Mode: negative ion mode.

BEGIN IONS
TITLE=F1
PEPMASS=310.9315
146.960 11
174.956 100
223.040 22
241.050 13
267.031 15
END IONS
Likely inorganic or metal-containing ion. A better scan would help confirm this. Confidence 0.78. The spectrum may be mixed. RT 8.1 min. Energy setting: 25.

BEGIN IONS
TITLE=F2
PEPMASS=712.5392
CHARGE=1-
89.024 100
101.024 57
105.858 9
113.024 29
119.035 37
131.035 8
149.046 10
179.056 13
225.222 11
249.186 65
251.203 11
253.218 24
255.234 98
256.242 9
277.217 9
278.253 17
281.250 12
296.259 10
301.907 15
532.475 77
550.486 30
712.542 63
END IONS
Composition C40H74NO9-; not identified further. Likely class: Sphingolipids. Confidence 0.98. RT 8.2 min. Energy setting: 25.
Assigned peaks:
  712.542 C40H74NO9- (precursor)
  550.486 C34H64NO4-
  532.475 C34H62NO3-
  296.259 C18H34NO2-
  281.250 C18H33O2-
  255.234 C16H31O2-
  253.218 C16H29O2-
  251.203 C16H27O2-
  249.186 C16H25O2-
  179.056 C6H11O6-
  149.046 C5H9O5-
  131.035 C5H7O4-
  119.035 C4H7O4-

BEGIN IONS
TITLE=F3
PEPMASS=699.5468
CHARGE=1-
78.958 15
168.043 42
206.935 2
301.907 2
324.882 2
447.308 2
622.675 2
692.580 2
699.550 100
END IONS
Ion C39H76N2O6P-, likely [M-H]- of C39H77N2O6P; structure open. Confidence 0.74. RT 8.7 min. Energy setting: 25.
Assigned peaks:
  699.550 C39H76N2O6P- (precursor)
  168.043 C4H11NO4P-

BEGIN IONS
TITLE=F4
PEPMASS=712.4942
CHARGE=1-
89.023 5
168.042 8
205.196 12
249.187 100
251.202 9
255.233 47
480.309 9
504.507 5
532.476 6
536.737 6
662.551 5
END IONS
Likely the lipid PE 34:3 (C39H72NO8P, [M-H]-). Confidence 0.86. RT 8.3 min. Energy setting: 25.
Assigned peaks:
  532.476 C34H62NO3-
  255.233 C16H31O2-
  251.202 C16H27O2-
  249.187 C16H25O2-
  205.196 C15H25-

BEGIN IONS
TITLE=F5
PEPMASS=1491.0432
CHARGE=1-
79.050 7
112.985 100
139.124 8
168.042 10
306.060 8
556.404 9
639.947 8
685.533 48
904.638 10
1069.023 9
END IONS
Formula: undetermined. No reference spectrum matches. RT 8.0 min. Energy setting: 25.

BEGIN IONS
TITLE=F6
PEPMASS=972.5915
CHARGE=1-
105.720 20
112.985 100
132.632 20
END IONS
Tentatively the lipid Hex2Cer 34:2;O2 (C46H85NO13, [M+CF3COO]-). Another ion of the same compound would help confirm this. Confidence 0.64. RT 8.1 min. Energy setting: 25.
Assigned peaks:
  112.985 C2F3O2-

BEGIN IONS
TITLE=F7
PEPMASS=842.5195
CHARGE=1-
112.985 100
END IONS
Composition C42H78NNaO12P-; not identified further. Another ion of the same compound would help confirm this. RT 8.2 min. Energy setting: 25.

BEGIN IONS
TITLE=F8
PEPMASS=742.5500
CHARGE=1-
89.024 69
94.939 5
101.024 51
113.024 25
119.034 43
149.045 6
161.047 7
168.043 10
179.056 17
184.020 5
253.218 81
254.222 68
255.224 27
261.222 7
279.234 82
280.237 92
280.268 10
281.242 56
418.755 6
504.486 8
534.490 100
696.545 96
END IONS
Composition C41H76NO10-; not identified further. RT 8.6 min. Energy setting: 25.

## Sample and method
Organism: Homo sapiens
Instrument: ABI Sciex 6600 TripleTOF
Study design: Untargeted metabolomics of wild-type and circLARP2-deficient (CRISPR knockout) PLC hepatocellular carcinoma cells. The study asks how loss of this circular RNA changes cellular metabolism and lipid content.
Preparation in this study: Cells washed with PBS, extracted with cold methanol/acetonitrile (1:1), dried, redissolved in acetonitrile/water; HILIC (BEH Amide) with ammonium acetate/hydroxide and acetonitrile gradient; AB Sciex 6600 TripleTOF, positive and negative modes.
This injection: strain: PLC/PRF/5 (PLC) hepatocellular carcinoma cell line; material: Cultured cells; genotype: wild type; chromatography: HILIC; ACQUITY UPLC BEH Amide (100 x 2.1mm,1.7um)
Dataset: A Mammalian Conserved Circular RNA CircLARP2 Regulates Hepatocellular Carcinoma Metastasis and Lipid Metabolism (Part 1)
